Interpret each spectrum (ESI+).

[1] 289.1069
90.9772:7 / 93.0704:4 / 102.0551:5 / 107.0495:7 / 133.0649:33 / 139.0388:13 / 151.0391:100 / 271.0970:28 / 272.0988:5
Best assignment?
C16H17O5+; most likely C16H16O5 as [M+H]+. No structure assigned. Confidence 0.77. It comes off at 148 s.
Peaks:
- m/z 93.0704 C7H9+
- m/z 107.0495 C7H7O+
- m/z 133.0649 C9H9O+
- m/z 139.0388 C7H7O3+
- m/z 151.0391 C8H7O3+
- m/z 271.0970 C16H15O4+ (loss of H2O)

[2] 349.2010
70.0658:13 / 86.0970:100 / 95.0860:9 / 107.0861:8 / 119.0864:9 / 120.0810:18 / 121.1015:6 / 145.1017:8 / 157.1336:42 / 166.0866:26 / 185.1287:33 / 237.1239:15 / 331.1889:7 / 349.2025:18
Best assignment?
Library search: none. Formula: undetermined. Fragments with one fitting formula: 157.1336 C8H17N2O+, 145.1017 C11H13+, 121.1015 C9H13+, 120.0810 C8H10N+, 107.0861 C8H11+, 95.0860 C7H11+, 86.0970 C5H12N+. It comes off at 171 s.

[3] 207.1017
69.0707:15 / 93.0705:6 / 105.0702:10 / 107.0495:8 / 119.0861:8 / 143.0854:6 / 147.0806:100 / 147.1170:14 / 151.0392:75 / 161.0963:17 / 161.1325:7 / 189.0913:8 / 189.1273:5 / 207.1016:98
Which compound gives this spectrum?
Ion formula C12H15O3+; adduct and structure open. A better scan would help confirm this. Confidence 0.97. It comes off at 180 s.
Peaks:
- m/z 69.0707 C5H9+
- m/z 93.0705 C7H9+
- m/z 105.0702 C8H9+
- m/z 107.0495 C7H7O+
- m/z 119.0861 C9H11+ (loss of C3H4O3)
- m/z 143.0854 C11H11+ (loss of CH2O2 + H2O)
- m/z 147.0806 C10H11O+ (loss of C2H4O2)
- m/z 151.0392 C8H7O3+ (loss of C4H8)
- m/z 161.0963 C11H13O+ (loss of CH2O2)
- m/z 189.0913 C12H13O2+ (loss of H2O)
- m/z 207.1016 C12H15O3+ precursor

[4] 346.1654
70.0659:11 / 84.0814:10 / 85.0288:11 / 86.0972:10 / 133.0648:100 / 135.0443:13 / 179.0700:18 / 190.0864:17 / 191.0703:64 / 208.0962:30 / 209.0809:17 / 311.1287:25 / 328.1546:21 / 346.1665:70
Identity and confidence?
Ion formula probably C19H24NO5+. Confidence 0.54. It comes off at 185 s.
Peaks:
- m/z 70.0659 C4H8N+
- m/z 84.0814 C5H10N+
- m/z 85.0288 C4H5O2+
- m/z 86.0972 C5H12N+
- m/z 133.0648 C9H9O+
- m/z 135.0443 C8H7O2+
- m/z 179.0700 C10H11O3+
- m/z 190.0864 C11H12NO2+
- m/z 191.0703 C11H11O3+
- m/z 209.0809 C11H13O4+
- m/z 311.1287 C19H19O4+ (loss of H2O + NH3)
- m/z 328.1546 C19H22NO4+ (loss of H2O)
- m/z 346.1665 C19H24NO5+ precursor

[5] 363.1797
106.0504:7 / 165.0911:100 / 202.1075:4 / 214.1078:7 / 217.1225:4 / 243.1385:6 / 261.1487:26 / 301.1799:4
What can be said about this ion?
C20H27O6+; most likely C20H26O6 as [M+H]+. No structure assigned. Confidence 0.82. It comes off at 222 s.
Peaks:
- m/z 165.0911 C10H13O2+
- m/z 217.1225 C14H17O2+
- m/z 243.1385 C16H19O2+
- m/z 261.1487 C16H21O3+
- m/z 301.1799 C19H25O3+ (loss of CH2O3)

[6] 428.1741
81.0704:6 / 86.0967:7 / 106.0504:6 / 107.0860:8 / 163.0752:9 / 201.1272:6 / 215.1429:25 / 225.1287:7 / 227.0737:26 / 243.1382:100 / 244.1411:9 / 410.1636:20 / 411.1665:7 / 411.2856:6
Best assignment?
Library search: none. Formula: undetermined. Mass differences fit H2O to 410.1636. Fragments with one fitting formula: 107.0860 C8H11+, 106.0504 C3H8NO3+, 86.0967 C5H12N+, 81.0704 C6H9+. It comes off at 223 s.

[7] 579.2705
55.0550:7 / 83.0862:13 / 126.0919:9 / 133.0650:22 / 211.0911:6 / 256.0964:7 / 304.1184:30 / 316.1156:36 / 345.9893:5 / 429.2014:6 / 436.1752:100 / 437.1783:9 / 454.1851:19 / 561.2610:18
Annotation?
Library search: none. Formula: undetermined. Mass differences fit H2O to 561.2610. Fragments with one fitting formula: 126.0919 C7H12NO+, 83.0862 C6H11+. It comes off at 256 s.

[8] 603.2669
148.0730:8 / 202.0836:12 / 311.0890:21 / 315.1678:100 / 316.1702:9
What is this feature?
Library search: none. Candidate ion formulas, none certain: C32H40N2NaO8+ (score 0.09, explains 79%). It comes off at 272 s.

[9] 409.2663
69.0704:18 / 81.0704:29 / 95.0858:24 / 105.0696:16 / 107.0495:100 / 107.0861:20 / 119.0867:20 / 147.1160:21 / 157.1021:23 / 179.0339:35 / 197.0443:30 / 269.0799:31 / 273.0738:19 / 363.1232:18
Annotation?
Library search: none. Formula: undetermined. Fragments with one fitting formula: 107.0861 C8H11+, 107.0495 C7H7O+, 105.0696 C8H9+, 95.0858 C7H11+, 81.0704 C6H9+, 69.0704 C5H9+. It comes off at 287 s.

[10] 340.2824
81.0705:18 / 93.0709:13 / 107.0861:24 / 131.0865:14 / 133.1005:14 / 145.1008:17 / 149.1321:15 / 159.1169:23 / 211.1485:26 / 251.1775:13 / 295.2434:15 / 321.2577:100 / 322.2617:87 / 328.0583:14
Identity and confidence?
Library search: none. Formula: undetermined. Fragments with one fitting formula: 107.0861 C8H11+, 81.0705 C6H9+. It comes off at 342 s.

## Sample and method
Organism: Rattus norvegicus
Mass spectrometer: Q Exactive
Study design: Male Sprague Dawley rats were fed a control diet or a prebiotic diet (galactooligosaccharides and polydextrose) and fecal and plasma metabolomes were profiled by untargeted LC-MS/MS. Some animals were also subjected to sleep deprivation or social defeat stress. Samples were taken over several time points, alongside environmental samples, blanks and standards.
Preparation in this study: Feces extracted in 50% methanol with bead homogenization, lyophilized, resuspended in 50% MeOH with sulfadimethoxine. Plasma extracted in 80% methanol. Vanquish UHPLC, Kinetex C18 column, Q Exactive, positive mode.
Sample metadata: time: time point 2; material: feces; treatment: prebiotic diet (GOS and polydextrose); extract: methanol-water methanol-water (1:1); method: C18 reverse phase, positive mode, Q Exactive; latitude and longitude as deposited: 42.06 N, 87.67 W; strain: Sprague Dawley
Study: ONR Primary - Stool and Plasma
Repository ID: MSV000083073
